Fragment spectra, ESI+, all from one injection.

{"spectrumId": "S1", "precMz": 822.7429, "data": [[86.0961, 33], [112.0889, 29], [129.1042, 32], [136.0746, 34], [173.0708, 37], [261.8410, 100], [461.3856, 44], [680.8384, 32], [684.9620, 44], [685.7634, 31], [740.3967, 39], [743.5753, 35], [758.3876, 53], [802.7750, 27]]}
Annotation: No formula scored well. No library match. The spectrum may be mixed. Elutes at 6.9 min. CE 15.

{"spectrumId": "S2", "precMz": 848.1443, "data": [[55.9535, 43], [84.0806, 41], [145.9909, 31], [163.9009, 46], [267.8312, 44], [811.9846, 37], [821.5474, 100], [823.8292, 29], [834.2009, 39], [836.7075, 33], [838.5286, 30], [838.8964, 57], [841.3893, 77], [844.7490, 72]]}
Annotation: No formula scored well. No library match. The spectrum may be mixed. Elutes at 7.0 min. CE 15.

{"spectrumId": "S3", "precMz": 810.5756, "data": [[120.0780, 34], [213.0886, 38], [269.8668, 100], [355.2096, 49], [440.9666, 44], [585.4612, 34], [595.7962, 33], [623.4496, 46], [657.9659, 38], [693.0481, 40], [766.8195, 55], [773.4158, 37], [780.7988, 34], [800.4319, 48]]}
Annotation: No formula scored well. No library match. The spectrum may be mixed. Elutes at 7.1 min. CE 15.

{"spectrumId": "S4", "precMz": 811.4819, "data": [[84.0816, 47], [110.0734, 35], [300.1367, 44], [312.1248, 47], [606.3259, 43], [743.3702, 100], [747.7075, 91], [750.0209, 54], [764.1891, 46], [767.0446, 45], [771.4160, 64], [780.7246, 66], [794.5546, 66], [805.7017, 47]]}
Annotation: No formula scored well. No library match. The spectrum may be mixed. Elutes at 7.2 min. CE 15.

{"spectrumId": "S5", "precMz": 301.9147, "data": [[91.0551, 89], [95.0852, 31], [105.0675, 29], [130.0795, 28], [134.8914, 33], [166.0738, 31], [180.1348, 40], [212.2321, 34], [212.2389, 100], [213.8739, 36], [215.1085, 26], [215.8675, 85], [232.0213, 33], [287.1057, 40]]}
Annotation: No formula scored well. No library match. Elutes at 7.9 min. CE 15.

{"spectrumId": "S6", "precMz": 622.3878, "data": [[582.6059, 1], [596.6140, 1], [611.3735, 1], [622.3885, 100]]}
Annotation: Reads as multiply charged ion. This ion alone may not settle the call. Confidence 0.90. The spectrum may be mixed. Elutes at 8.3 min. CE 15.

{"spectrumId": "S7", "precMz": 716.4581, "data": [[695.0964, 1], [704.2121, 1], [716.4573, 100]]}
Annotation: Reads as multiply charged ion. This ion alone may not settle the call. Confidence 0.90. The spectrum may be mixed. Elutes at 9.0 min. CE 15.

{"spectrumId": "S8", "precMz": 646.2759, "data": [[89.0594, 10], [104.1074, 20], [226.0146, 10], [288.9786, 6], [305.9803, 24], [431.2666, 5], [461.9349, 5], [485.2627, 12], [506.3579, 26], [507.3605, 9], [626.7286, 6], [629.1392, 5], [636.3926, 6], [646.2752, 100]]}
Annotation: No formula scored well. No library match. The spectrum may be mixed. Elutes at 9.6 min. CE 15.

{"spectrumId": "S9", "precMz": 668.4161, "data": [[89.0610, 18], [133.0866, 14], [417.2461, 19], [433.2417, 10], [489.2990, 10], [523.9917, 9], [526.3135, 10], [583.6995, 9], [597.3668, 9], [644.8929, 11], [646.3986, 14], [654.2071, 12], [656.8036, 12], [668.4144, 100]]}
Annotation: Reads as multiply charged ion. This ion alone may not settle the call. Confidence 0.90. The spectrum may be mixed. Elutes at 9.7 min. CE 15.

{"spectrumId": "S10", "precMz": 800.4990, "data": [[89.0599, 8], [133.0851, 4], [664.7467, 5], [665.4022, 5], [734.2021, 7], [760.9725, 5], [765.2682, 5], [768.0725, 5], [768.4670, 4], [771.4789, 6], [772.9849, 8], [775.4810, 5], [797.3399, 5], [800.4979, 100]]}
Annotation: Reads as multiply charged ion. This ion alone may not settle the call. Confidence 0.90. The spectrum may be mixed. Elutes at 9.7 min. CE 15.

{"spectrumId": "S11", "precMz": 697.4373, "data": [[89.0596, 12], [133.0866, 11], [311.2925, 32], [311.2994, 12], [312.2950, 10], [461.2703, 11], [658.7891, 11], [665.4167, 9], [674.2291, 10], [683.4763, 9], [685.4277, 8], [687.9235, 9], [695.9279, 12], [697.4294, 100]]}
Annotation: No formula scored well. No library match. The spectrum may be mixed. Elutes at 9.7 min. CE 15.

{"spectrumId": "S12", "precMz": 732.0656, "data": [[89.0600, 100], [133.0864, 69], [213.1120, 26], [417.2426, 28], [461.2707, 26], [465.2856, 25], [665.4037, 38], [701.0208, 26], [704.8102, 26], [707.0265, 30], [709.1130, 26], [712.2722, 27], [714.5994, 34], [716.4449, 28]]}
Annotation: No formula scored well. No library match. The spectrum may be mixed. Elutes at 9.8 min. CE 15.

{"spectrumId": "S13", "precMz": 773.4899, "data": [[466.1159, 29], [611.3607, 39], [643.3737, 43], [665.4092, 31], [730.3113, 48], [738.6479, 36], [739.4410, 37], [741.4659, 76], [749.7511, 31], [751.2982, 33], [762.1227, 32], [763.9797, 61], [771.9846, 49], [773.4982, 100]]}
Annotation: Reads as multiply charged ion. This ion alone may not settle the call. Confidence 0.90. The spectrum may be mixed. Elutes at 9.9 min. CE 15.

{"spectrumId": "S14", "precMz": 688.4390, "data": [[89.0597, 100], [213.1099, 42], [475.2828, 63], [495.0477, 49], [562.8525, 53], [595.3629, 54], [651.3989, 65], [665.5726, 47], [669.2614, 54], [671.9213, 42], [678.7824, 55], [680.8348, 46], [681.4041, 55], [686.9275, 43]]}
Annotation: Reads as multiply charged ion. This ion alone may not settle the call. Confidence 0.90. The spectrum may be mixed. Elutes at 9.9 min. CE 15.

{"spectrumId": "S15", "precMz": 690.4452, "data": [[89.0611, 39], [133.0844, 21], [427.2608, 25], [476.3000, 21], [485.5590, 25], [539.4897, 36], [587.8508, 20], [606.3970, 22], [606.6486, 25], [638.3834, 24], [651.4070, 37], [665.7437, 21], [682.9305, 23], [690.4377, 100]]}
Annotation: Reads as multiply charged ion. This ion alone may not settle the call. Confidence 0.90. The spectrum may be mixed. Elutes at 10.2 min. CE 15.

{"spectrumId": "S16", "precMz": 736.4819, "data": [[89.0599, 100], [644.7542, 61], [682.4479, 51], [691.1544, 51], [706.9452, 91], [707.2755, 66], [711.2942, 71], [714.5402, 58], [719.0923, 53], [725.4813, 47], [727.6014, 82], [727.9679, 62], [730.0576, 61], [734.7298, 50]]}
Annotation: Ion formula probably C37H70NO13+. The spectrum may be mixed. Elutes at 10.8 min. CE 15.

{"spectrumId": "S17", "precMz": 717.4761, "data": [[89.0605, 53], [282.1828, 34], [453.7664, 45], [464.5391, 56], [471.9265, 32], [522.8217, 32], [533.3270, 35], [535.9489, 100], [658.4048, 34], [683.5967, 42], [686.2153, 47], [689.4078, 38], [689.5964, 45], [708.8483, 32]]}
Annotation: Neutral losses: C3H9N to 658.4048. No formula scored well. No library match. The spectrum may be mixed. Elutes at 11.1 min. CE 15.

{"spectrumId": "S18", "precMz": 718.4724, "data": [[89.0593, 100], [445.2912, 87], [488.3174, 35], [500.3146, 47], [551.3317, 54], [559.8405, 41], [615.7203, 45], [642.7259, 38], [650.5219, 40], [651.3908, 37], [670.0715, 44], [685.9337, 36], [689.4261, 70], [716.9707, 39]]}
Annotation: Ion formula probably C37H68NO12+. The spectrum may be mixed. Elutes at 11.8 min. CE 15.

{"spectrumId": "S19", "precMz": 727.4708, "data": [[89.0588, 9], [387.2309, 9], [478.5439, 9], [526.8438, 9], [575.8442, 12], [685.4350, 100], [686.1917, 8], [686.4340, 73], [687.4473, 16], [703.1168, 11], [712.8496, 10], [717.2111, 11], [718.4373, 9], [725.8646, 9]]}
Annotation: No formula scored well. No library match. The spectrum may be mixed. Elutes at 11.8 min. CE 15.

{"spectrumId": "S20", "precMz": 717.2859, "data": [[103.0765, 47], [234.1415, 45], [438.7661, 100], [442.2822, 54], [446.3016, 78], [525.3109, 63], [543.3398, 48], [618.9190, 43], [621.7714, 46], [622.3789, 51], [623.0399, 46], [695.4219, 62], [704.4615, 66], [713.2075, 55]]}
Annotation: No formula scored well. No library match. The spectrum may be mixed. Elutes at 11.9 min. CE 15.

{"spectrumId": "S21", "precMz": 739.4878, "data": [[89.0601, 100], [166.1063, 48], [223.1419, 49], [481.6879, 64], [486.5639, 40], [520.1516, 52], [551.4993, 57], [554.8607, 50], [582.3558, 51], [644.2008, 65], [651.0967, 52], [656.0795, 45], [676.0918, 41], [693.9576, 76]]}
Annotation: No formula scored well. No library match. The spectrum may be mixed. Elutes at 12.3 min. CE 15.

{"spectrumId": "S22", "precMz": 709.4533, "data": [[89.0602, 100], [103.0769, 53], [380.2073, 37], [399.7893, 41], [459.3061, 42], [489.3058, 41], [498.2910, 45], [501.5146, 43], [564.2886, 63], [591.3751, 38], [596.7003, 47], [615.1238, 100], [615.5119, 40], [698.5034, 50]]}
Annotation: No formula scored well. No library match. The spectrum may be mixed. Elutes at 12.3 min. CE 15.

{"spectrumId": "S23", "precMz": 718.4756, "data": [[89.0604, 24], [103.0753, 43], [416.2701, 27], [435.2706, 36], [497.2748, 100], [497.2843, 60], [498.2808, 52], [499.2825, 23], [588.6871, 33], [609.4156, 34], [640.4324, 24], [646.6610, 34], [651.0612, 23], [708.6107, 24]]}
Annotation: No formula scored well. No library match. The spectrum may be mixed. Elutes at 12.5 min. CE 15.

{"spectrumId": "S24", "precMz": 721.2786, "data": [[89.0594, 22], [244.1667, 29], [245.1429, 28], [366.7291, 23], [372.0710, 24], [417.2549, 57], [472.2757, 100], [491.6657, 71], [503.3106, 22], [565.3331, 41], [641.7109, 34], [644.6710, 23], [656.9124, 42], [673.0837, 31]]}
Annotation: No formula scored well. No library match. The spectrum may be mixed. Elutes at 12.7 min. CE 15.

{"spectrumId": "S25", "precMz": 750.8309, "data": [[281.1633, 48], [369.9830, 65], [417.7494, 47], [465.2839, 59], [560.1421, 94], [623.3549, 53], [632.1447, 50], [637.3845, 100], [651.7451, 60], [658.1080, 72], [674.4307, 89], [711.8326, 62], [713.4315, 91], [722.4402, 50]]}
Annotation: No formula scored well. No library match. The spectrum may be mixed. Elutes at 12.8 min. CE 15.

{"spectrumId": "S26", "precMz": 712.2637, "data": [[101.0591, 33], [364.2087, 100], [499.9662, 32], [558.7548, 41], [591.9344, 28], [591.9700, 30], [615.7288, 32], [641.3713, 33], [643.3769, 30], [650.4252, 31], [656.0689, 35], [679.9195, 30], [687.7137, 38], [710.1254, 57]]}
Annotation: No formula scored well. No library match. The spectrum may be mixed. Elutes at 12.8 min. CE 15.

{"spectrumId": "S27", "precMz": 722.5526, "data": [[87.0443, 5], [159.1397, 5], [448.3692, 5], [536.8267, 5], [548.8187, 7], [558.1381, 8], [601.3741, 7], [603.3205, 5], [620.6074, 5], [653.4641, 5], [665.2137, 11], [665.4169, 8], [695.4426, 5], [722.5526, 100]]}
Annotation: No formula scored well. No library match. The spectrum may be mixed. Elutes at 13.1 min. CE 15.

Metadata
Acquired on: Waters SYNAPT G2-S
